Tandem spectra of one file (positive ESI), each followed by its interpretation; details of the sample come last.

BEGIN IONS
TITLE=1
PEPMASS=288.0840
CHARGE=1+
169.047 100 C6H10NaO4+
288.084 98 C13H15NNaO5+ precursor
160.037 21 C7H7NNaO2+
120.044 3
151.036 2
129.833 2
END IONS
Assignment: Ion C13H15NNaO5+, likely [M+Na]+ of C13H15NO5; structure open. Estimated probability 0.73. RT 3.0 min.

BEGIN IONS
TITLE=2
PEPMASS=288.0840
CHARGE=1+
169.047 100 C6H10NaO4+
288.084 99 C13H15NNaO5+ precursor
160.037 24 C7H7NNaO2+
151.036 4
END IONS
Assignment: Ion C13H15NNaO5+, likely [M+Na]+ of C13H15NO5; structure open. Estimated probability 0.73. RT 3.0 min.

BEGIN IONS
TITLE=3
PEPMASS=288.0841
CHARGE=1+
169.047 100 C6H10NaO4+
288.085 94 C13H15NNaO5+ precursor
160.037 21 C7H7NNaO2+
278.050 4
END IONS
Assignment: Ion C13H15NNaO5+, likely [M+Na]+ of C13H15NO5; structure open. Estimated probability 0.73. RT 3.1 min.

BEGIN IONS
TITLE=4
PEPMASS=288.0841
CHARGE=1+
288.085 100 C13H15NNaO5+ precursor
169.047 70 C6H10NaO4+
160.037 11 C7H7NNaO2+
125.077 5
END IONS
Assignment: Ion C13H15NNaO5+, likely [M+Na]+ of C13H15NO5; structure open. Estimated probability 0.73. RT 3.1 min.

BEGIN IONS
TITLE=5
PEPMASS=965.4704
657.395 100
239.053 79 C9H12NaO6+
331.063 60 C11H16NaO10+
495.344 55 C30H48NaO4+
185.042 54 C6H10NaO5+
349.074 51 C11H18NaO11+
163.000 27 C6H4NaO4+
217.032 26 C6H10NaO7+
313.052 23 C11H14NaO9+
639.379 19
181.010 13 C6H6NaO5+
477.329 10
221.068 9
215.051 7
295.042 7 C11H12NaO8+
332.980 6
251.050 6
137.021 5 C5H6NaO3+
END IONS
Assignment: The ion is C47H74NaO19+. Likely class: Prenol lipids. Estimated probability 0.99. RT 4.1 min.

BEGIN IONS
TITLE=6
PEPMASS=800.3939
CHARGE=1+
423.200 100
756.367 65 C38H51N7NaO8+ (loss of C2H4O)
399.200 54
728.374 51 C37H51N7NaO7+ (loss of C3H4O2)
512.285 42
615.289 40 C31H40N6NaO6+
480.219 39
487.231 35
508.290 28
352.163 22 C18H23N3NaO3+
588.279 22
600.317 22
671.355 21
544.254 18
800.393 17 C40H55N7NaO9+ precursor
643.286 17
276.168 16 C13H23N3NaO2+
443.226 16
END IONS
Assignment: Tentatively Talaromin B, CCC(C)C1NC(=O)c2ccccc2NC(=O)C2CCCN2C(=O)C(C(C)CC)NC(=O)C(C)NC(=O)C(C(C)O)NC(=O)C(Cc2ccc(O)cc2)NC1=O or a related isomer (C40H55N7O9, [M+Na]+). Likely class: Carboxylic acids and derivatives. Estimated probability 0.52. RT 5.3 min.

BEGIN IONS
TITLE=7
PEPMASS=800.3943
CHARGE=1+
800.394 100 C40H55N7NaO9+ precursor
756.368 41 C38H51N7NaO8+ (loss of C2H4O)
772.400 15 C39H55N7NaO8+ (loss of CO)
782.384 14 C40H53N7NaO8+ (loss of H2O)
728.374 11 C37H51N7NaO7+ (loss of C3H4O2)
423.199 4
659.317 3
88.928 3
687.314 3
671.353 2 C35H48N6NaO6+
754.383 2
88.935 2
738.356 2 C38H49N7NaO7+ (loss of C2H6O2)
701.365 1
615.290 1
556.309 1
480.222 1
643.281 1
END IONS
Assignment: Tentatively Talaromin B, CCC(C)C1NC(=O)c2ccccc2NC(=O)C2CCCN2C(=O)C(C(C)CC)NC(=O)C(C)NC(=O)C(C(C)O)NC(=O)C(Cc2ccc(O)cc2)NC1=O or a related isomer (C40H55N7O9, [M+Na]+). Likely class: Carboxylic acids and derivatives. Estimated probability 0.52. RT 5.3 min.
Chance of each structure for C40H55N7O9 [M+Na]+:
- Talaromin B, CCC(C)C1NC(=O)c2ccccc2NC(=O)C2CCCN2C(=O)C(C(C)CC)NC(=O)C(C)NC(=O)C(C(C)O)NC(=O)C(Cc2ccc(O)cc2)NC1=O (0.19)
- CCC(C)C1NC(=O)C2CCCN2C(=O)C(C(C)CC)NC(=O)c2ccccc2NC(=O)C(Cc2ccc(O)cc2)NC(=O)C(C)NC(=O)C(C(C)O)NC1=O (0.10)
- something else (0.71)

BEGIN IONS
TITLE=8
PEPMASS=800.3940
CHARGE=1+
70.065 100 C4H8N+
86.096 79 C5H12N+
170.021 52
136.075 47 C8H10NO+
423.199 42
276.168 38 C13H23N3NaO2+
324.169 35 C17H23N3NaO2+
236.137 29 C10H19N3NaO2+
179.115 24 C8H16N2NaO+
487.232 21
333.190 19
211.084 18 C11H12N2NaO+
399.200 18
307.105 13 C16H16N2NaO3+
352.163 12 C18H23N3NaO3+
281.125 12 C12H17N4O4+
461.179 11
296.136 11
END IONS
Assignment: Ion formula probably C40H55N7NaO9+. Estimated probability 0.59. RT 5.4 min.

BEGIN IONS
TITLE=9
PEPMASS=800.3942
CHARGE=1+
423.200 100
756.368 66 C38H51N7NaO8+ (loss of C2H4O)
728.372 52 C37H51N7NaO7+ (loss of C3H4O2)
399.200 50
512.285 39
615.289 39 C31H40N6NaO6+
487.231 36
480.219 34
508.289 28
671.352 24 C35H48N6NaO6+
588.280 22
352.163 22 C18H23N3NaO3+
800.391 20 C40H55N7NaO9+ precursor
600.317 20
544.255 20
782.386 20 C40H53N7NaO8+ (loss of H2O)
276.168 18 C13H23N3NaO2+
772.401 17 C39H55N7NaO8+ (loss of CO)
END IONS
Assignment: Tentatively Talaromin B, CCC(C)C1NC(=O)c2ccccc2NC(=O)C2CCCN2C(=O)C(C(C)CC)NC(=O)C(C)NC(=O)C(C(C)O)NC(=O)C(Cc2ccc(O)cc2)NC1=O or a related isomer (C40H55N7O9, [M+Na]+). Likely class: Carboxylic acids and derivatives. Estimated probability 0.52. RT 5.4 min.

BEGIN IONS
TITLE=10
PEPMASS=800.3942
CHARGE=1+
800.394 100 C40H55N7NaO9+ precursor
756.367 43 C38H51N7NaO8+ (loss of C2H4O)
772.400 16 C39H55N7NaO8+ (loss of CO)
782.383 13 C40H53N7NaO8+ (loss of H2O)
728.373 10 C37H51N7NaO7+ (loss of C3H4O2)
423.199 5
88.929 3
659.314 3 C33H44N6NaO7+
687.309 3 C34H44N6NaO8+
671.356 3
738.358 2 C38H49N7NaO7+ (loss of C2H6O2)
643.284 2 C32H40N6NaO7+
701.361 2
556.311 2
84.037 1
443.226 1
480.228 1
399.203 1
END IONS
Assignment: Tentatively Talaromin B, CCC(C)C1NC(=O)c2ccccc2NC(=O)C2CCCN2C(=O)C(C(C)CC)NC(=O)C(C)NC(=O)C(C(C)O)NC(=O)C(Cc2ccc(O)cc2)NC1=O or a related isomer (C40H55N7O9, [M+Na]+). Likely class: Carboxylic acids and derivatives. Estimated probability 0.52. RT 5.4 min.
Chance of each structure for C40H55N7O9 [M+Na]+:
- Talaromin B, CCC(C)C1NC(=O)c2ccccc2NC(=O)C2CCCN2C(=O)C(C(C)CC)NC(=O)C(C)NC(=O)C(C(C)O)NC(=O)C(Cc2ccc(O)cc2)NC1=O (0.19)
- CCC(C)C1NC(=O)C2CCCN2C(=O)C(C(C)CC)NC(=O)c2ccccc2NC(=O)C(Cc2ccc(O)cc2)NC(=O)C(C)NC(=O)C(C(C)O)NC1=O (0.10)
- something else (0.71)

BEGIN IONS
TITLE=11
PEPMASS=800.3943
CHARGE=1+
800.394 100 C40H55N7NaO9+ precursor
756.367 38 C38H51N7NaO8+ (loss of C2H4O)
772.397 15
782.384 14 C40H53N7NaO8+ (loss of H2O)
728.373 11 C37H51N7NaO7+ (loss of C3H4O2)
659.309 4
88.929 4
687.312 3
423.200 3
754.388 2 C39H53N7NaO7+ (loss of CH2O2)
671.350 2
556.312 2
399.195 1
701.368 1
84.038 1
88.935 1
615.291 1
200.090 1
END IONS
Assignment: Tentatively Talaromin B, CCC(C)C1NC(=O)c2ccccc2NC(=O)C2CCCN2C(=O)C(C(C)CC)NC(=O)C(C)NC(=O)C(C(C)O)NC(=O)C(Cc2ccc(O)cc2)NC1=O or a related isomer (C40H55N7O9, [M+Na]+). Likely class: Carboxylic acids and derivatives. Estimated probability 0.52. RT 5.4 min.
Chance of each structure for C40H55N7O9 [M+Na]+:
- Talaromin B, CCC(C)C1NC(=O)c2ccccc2NC(=O)C2CCCN2C(=O)C(C(C)CC)NC(=O)C(C)NC(=O)C(C(C)O)NC(=O)C(Cc2ccc(O)cc2)NC1=O (0.19)
- CCC(C)C1NC(=O)C2CCCN2C(=O)C(C(C)CC)NC(=O)c2ccccc2NC(=O)C(Cc2ccc(O)cc2)NC(=O)C(C)NC(=O)C(C(C)O)NC1=O (0.10)
- something else (0.71)

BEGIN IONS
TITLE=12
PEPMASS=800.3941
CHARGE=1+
423.200 100
756.367 73 C38H51N7NaO8+ (loss of C2H4O)
728.375 58
399.201 54
480.217 40
615.291 39
512.284 38
487.230 34
508.291 33
671.355 26
600.322 23
800.391 22 C40H55N7NaO9+ precursor
643.282 21
443.226 20
782.381 20
352.164 20
588.280 19
657.332 18
END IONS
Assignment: Tentatively Talaromin B, CCC(C)C1NC(=O)c2ccccc2NC(=O)C2CCCN2C(=O)C(C(C)CC)NC(=O)C(C)NC(=O)C(C(C)O)NC(=O)C(Cc2ccc(O)cc2)NC1=O or a related isomer (C40H55N7O9, [M+Na]+). Likely class: Carboxylic acids and derivatives. Estimated probability 0.52. RT 5.4 min.

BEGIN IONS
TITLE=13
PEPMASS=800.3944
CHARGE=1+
800.394 100 C40H55N7NaO9+ precursor
756.368 40 C38H51N7NaO8+ (loss of C2H4O)
772.398 15 C39H55N7NaO8+ (loss of CO)
782.384 14 C40H53N7NaO8+ (loss of H2O)
728.373 11 C37H51N7NaO7+ (loss of C3H4O2)
304.249 4 C17H30N5+
423.199 3
88.929 3
659.318 2
687.310 2 C34H44N6NaO8+
754.391 2 C39H53N7NaO7+ (loss of CH2O2)
738.358 1
657.345 1
643.284 1
701.363 1
311.963 1
562.484 1
END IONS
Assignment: Tentatively Talaromin B, CCC(C)C1NC(=O)c2ccccc2NC(=O)C2CCCN2C(=O)C(C(C)CC)NC(=O)C(C)NC(=O)C(C(C)O)NC(=O)C(Cc2ccc(O)cc2)NC1=O or a related isomer (C40H55N7O9, [M+Na]+). Likely class: Carboxylic acids and derivatives. Estimated probability 0.52. RT 5.4 min.
Chance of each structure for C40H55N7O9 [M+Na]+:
- Talaromin B, CCC(C)C1NC(=O)c2ccccc2NC(=O)C2CCCN2C(=O)C(C(C)CC)NC(=O)C(C)NC(=O)C(C(C)O)NC(=O)C(Cc2ccc(O)cc2)NC1=O (0.19)
- CCC(C)C1NC(=O)C2CCCN2C(=O)C(C(C)CC)NC(=O)c2ccccc2NC(=O)C(Cc2ccc(O)cc2)NC(=O)C(C)NC(=O)C(C(C)O)NC1=O (0.10)
- something else (0.71)

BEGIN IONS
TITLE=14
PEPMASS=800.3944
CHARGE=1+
800.392 100 C40H55N7NaO9+ precursor
756.369 39
782.387 14
772.399 14 C39H55N7NaO8+ (loss of CO)
728.371 11
304.271 4 C14H34N5O2+
423.203 4
304.235 2
88.929 2
659.318 2
146.135 2
279.775 2
END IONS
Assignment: Tentatively Talaromin B, CCC(C)C1NC(=O)c2ccccc2NC(=O)C2CCCN2C(=O)C(C(C)CC)NC(=O)C(C)NC(=O)C(C(C)O)NC(=O)C(Cc2ccc(O)cc2)NC1=O or a related isomer (C40H55N7O9, [M+Na]+). Likely class: Carboxylic acids and derivatives. Estimated probability 0.52. RT 5.4 min.
Chance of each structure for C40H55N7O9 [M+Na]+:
- Talaromin B, CCC(C)C1NC(=O)c2ccccc2NC(=O)C2CCCN2C(=O)C(C(C)CC)NC(=O)C(C)NC(=O)C(C(C)O)NC(=O)C(Cc2ccc(O)cc2)NC1=O (0.19)
- CCC(C)C1NC(=O)C2CCCN2C(=O)C(C(C)CC)NC(=O)c2ccccc2NC(=O)C(Cc2ccc(O)cc2)NC(=O)C(C)NC(=O)C(C(C)O)NC1=O (0.10)
- something else (0.71)

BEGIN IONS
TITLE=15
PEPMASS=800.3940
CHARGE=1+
800.394 100 C40H55N7NaO9+ precursor
756.368 38 C38H51N7NaO8+ (loss of C2H4O)
772.403 15
782.388 12
411.189 9
412.187 8
728.374 8
423.198 3
659.316 2 C33H44N6NaO7+
88.930 2
304.272 2 C17H35N3Na+
264.123 1
412.122 1
687.316 1
130.017 1
END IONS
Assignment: Tentatively Talaromin B, CCC(C)C1NC(=O)c2ccccc2NC(=O)C2CCCN2C(=O)C(C(C)CC)NC(=O)C(C)NC(=O)C(C(C)O)NC(=O)C(Cc2ccc(O)cc2)NC1=O or a related isomer (C40H55N7O9, [M+Na]+). Estimated probability 0.52. RT 5.4 min.
Chance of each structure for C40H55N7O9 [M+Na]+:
- Talaromin B, CCC(C)C1NC(=O)c2ccccc2NC(=O)C2CCCN2C(=O)C(C(C)CC)NC(=O)C(C)NC(=O)C(C(C)O)NC(=O)C(Cc2ccc(O)cc2)NC1=O (0.19)
- CCC(C)C1NC(=O)C2CCCN2C(=O)C(C(C)CC)NC(=O)c2ccccc2NC(=O)C(Cc2ccc(O)cc2)NC(=O)C(C)NC(=O)C(C(C)O)NC1=O (0.10)
- something else (0.71)

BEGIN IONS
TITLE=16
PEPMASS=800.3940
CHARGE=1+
800.394 100 C40H55N7NaO9+ precursor
756.370 39
772.402 16 C39H55N7NaO8+ (loss of CO)
782.386 14 C40H53N7NaO8+ (loss of H2O)
728.376 9 C39H50N7O7+ (loss of CH5NaO2)
411.190 4
423.202 3
412.195 3
88.930 2
740.755 2
264.122 2 C13H15N5Na+
442.656 2
140.068 2
547.797 2
493.407 2
258.920 2
149.973 2
END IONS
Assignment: Tentatively Talaromin B, CCC(C)C1NC(=O)c2ccccc2NC(=O)C2CCCN2C(=O)C(C(C)CC)NC(=O)C(C)NC(=O)C(C(C)O)NC(=O)C(Cc2ccc(O)cc2)NC1=O or a related isomer (C40H55N7O9, [M+Na]+). Likely class: Carboxylic acids and derivatives. Estimated probability 0.52. RT 5.5 min.
Chance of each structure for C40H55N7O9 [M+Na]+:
- Talaromin B, CCC(C)C1NC(=O)c2ccccc2NC(=O)C2CCCN2C(=O)C(C(C)CC)NC(=O)C(C)NC(=O)C(C(C)O)NC(=O)C(Cc2ccc(O)cc2)NC1=O (0.19)
- CCC(C)C1NC(=O)C2CCCN2C(=O)C(C(C)CC)NC(=O)c2ccccc2NC(=O)C(Cc2ccc(O)cc2)NC(=O)C(C)NC(=O)C(C(C)O)NC1=O (0.10)
- something else (0.71)

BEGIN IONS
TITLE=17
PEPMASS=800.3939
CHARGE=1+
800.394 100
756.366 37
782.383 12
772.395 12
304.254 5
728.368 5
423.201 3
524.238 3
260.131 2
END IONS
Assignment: The ion is C40H55N7NaO9+. RT 5.5 min.

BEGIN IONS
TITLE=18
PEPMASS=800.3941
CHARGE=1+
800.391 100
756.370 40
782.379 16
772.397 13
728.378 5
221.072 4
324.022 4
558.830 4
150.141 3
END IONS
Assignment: The ion is C40H55N7NaO9+. RT 5.5 min.

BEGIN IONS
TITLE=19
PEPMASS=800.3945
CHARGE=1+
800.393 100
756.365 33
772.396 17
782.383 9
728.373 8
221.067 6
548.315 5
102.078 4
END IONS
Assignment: The ion is C40H55N7NaO9+. RT 5.5 min.

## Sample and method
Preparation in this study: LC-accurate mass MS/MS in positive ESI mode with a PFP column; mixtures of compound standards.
Run type: standard
Material: mixture of reference compounds (metabolites and exposome chemicals)
Method: positive ESI, PFP column
Project: 2022 CASMI Contest - Raw Data
Keywords: CASMI Metabolomics
MassIVE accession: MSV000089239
